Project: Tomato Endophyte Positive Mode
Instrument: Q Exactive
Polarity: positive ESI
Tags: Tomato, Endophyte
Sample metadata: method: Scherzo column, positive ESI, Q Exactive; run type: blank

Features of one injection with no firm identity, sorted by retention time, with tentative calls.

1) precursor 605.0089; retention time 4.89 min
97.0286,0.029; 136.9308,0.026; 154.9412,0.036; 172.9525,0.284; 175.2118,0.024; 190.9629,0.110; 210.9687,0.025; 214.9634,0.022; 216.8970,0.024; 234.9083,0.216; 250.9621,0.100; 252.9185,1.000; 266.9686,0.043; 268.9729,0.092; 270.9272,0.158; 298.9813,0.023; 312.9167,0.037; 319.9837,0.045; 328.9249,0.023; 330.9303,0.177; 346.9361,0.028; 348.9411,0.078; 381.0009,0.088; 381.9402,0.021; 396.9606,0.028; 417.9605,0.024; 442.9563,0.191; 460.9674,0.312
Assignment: Reads as inorganic or metal-containing ion.

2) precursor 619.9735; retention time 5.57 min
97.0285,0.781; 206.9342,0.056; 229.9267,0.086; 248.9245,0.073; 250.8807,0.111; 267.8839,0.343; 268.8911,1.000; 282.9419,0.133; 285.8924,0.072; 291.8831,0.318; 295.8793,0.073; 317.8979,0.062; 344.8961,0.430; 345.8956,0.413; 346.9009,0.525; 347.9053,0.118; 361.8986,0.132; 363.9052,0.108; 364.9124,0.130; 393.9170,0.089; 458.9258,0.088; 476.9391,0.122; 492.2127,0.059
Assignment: Reads as inorganic or metal-containing ion.

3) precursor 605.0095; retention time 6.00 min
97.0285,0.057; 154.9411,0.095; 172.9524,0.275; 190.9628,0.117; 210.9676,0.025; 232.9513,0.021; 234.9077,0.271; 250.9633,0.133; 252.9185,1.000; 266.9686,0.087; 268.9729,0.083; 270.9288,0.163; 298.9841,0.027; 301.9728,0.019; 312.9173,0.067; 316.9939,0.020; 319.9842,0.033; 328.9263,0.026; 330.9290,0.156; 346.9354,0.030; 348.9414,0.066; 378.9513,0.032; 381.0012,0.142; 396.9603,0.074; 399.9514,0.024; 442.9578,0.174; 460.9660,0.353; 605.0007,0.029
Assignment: Reads as inorganic or metal-containing ion.

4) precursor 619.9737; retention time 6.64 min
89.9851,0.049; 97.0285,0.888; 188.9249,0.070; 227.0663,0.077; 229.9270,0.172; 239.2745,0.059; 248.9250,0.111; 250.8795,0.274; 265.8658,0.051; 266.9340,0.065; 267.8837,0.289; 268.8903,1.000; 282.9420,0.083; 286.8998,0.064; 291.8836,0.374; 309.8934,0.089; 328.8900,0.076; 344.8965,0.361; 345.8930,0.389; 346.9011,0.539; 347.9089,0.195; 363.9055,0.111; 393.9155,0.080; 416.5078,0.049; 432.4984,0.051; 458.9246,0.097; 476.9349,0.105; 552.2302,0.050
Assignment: Reads as inorganic or metal-containing ion.

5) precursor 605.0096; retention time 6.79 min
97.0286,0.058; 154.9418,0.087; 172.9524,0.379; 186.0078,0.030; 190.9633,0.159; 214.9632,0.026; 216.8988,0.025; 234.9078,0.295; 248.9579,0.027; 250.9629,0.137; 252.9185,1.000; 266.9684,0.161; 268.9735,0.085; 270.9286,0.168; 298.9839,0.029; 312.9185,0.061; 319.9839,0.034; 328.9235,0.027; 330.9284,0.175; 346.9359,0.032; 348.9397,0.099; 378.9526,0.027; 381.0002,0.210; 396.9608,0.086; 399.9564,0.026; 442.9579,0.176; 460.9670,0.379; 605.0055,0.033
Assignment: Reads as inorganic or metal-containing ion.

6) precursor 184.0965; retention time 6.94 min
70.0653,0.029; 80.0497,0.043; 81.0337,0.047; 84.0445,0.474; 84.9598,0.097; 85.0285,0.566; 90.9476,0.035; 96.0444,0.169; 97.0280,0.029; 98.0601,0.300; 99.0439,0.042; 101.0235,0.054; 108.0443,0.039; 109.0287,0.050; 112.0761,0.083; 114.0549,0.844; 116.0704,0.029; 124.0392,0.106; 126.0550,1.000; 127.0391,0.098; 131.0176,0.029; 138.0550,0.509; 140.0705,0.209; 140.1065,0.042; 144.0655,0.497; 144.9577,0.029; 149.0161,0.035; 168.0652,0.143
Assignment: Losses from the precursor: C2H6O to 138.0550. Ion formula probably C9H14NO3+.

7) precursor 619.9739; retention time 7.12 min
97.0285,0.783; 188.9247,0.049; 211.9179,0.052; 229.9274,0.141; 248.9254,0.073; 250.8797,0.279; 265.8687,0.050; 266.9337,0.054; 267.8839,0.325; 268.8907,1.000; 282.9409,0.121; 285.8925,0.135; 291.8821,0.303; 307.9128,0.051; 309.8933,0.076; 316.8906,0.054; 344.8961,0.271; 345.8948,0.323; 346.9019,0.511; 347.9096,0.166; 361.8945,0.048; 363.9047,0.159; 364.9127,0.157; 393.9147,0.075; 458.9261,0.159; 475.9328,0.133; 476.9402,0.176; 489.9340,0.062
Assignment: Reads as inorganic or metal-containing ion.

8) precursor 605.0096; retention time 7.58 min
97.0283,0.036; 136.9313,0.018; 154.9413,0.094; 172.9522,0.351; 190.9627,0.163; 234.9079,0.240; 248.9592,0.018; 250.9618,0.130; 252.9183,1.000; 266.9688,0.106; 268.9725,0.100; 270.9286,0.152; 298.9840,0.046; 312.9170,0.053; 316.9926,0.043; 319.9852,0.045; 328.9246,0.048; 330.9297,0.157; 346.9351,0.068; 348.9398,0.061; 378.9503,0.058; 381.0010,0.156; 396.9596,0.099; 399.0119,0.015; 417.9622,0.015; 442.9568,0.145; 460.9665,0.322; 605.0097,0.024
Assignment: Reads as inorganic or metal-containing ion.

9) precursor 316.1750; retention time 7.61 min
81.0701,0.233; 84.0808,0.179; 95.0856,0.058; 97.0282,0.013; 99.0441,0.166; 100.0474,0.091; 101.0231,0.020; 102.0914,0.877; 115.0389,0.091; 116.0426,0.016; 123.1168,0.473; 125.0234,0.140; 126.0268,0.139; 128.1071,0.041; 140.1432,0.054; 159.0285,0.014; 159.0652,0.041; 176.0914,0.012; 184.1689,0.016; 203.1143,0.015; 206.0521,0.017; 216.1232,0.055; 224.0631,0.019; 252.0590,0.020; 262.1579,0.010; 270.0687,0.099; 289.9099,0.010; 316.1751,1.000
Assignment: Ion formula probably C15H26NO6+. This spectrum alone may not be enough to confirm it.

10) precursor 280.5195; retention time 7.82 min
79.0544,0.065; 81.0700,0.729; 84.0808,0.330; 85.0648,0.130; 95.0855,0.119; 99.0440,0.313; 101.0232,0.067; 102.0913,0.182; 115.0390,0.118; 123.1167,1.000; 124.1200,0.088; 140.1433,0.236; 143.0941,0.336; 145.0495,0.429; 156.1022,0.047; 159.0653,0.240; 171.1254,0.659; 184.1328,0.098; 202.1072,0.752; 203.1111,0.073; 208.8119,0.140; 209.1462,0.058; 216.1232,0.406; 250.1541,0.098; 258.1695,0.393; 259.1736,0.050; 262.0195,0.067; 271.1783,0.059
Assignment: Low-mass fragments fit 79.0544 C6H7+. No formula scored well. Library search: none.

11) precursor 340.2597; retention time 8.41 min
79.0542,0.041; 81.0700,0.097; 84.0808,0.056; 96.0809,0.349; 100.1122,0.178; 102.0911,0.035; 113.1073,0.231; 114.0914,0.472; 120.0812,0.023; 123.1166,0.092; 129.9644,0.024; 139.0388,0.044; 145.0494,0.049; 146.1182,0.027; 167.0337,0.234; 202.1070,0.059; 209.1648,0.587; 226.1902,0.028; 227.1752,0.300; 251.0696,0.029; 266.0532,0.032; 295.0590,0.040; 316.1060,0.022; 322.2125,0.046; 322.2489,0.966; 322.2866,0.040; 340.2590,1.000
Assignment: Losses from the precursor: H2O to 322.2489. Likely O=C1CCCCCNC(=O)CCCCCNC(=O)CCCCCN1 (C18H33N3O3, [M+H]+). Likely class: Lactams.
Candidates for C18H33N3O3 [M+H]+, with the chance of each: O=C1CCCCCNC(=O)CCCCCNC(=O)CCCCCN1 (73%); none of these (27%)

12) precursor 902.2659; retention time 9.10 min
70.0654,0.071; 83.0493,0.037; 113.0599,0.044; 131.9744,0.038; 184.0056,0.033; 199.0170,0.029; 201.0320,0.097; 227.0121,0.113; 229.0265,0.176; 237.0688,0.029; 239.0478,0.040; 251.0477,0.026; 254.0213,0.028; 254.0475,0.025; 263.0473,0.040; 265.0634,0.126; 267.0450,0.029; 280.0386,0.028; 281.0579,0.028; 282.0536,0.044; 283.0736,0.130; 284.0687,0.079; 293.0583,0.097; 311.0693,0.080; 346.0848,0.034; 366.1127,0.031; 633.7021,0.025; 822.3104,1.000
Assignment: Losses from the precursor: SO3 to 822.3104. Low-mass fragments fit 70.0654 C4H8N+. No formula scored well. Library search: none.

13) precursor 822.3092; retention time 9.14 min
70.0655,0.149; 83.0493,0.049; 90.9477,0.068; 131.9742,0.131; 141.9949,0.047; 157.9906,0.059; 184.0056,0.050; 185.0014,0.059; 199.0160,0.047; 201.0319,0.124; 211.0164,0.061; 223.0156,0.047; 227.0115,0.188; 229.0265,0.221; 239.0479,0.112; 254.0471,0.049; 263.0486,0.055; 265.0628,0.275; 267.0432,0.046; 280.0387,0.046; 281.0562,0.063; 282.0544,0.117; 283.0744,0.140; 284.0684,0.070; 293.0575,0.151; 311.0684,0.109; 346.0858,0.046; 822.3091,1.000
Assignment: Low-mass fragments fit 83.0493 C5H7O+, 70.0655 C4H8N+. Possible markers: 70.0655 (proline immonium). No formula scored well. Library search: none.

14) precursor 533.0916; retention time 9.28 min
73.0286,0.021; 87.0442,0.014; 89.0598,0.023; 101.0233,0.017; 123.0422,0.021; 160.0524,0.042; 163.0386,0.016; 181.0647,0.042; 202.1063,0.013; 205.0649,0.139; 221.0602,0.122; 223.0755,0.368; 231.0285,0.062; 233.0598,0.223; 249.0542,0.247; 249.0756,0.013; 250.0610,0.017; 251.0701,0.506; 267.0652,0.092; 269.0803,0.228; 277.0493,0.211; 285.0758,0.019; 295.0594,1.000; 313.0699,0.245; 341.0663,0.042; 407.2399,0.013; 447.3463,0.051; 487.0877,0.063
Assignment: Candidate ion formulas, none certain: C24H21O14+ 0.85; C24H26BrN2O7+ 0.09. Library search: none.

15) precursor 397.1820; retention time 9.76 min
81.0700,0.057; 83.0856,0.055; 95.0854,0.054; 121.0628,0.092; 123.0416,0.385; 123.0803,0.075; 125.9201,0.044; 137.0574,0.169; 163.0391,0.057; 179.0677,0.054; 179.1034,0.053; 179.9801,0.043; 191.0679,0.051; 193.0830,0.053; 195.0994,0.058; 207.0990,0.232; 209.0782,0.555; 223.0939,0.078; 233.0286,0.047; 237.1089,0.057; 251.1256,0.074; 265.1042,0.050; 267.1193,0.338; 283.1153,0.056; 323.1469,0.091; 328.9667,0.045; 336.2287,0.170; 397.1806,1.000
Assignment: Low-mass fragments fit 123.0803 C8H11O+, 95.0854 C7H11+, 83.0856 C6H11+, 81.0700 C6H9+. No formula scored well. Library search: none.
